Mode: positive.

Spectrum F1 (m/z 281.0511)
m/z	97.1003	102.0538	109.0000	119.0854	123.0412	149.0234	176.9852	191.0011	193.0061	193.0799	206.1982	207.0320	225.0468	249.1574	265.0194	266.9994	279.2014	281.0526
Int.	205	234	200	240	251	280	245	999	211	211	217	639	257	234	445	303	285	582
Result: No annotation. It comes off at 5.3 min.

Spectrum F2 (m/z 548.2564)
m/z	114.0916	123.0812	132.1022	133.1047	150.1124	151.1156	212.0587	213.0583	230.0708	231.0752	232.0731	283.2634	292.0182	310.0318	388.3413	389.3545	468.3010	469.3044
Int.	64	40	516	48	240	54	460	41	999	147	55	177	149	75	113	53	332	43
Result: Losses from the precursor: SO3 to 468.3010. Low-mass fragments fit 150.1124 C6H16NO3+. It comes off at 5.3 min.

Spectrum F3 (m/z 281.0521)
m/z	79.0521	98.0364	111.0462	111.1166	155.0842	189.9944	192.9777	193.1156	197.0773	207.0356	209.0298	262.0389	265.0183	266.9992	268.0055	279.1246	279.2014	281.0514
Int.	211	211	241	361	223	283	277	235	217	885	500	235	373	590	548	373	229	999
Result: No confident match or formula. It comes off at 5.3 min.

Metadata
Organism or sample type: Eggerthella lenta
MS platform: maXis
Preparation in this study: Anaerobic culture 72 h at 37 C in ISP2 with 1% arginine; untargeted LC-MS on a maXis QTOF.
Time: 72 h
Medium: ISP2 with 1% arginine
Strain: DSM2243DSMZ
Setting: anaerobic, 37 C
Method: maXis
Data set: UCSF E lenta cultures of 30 isolates
Keywords: culture
MassIVE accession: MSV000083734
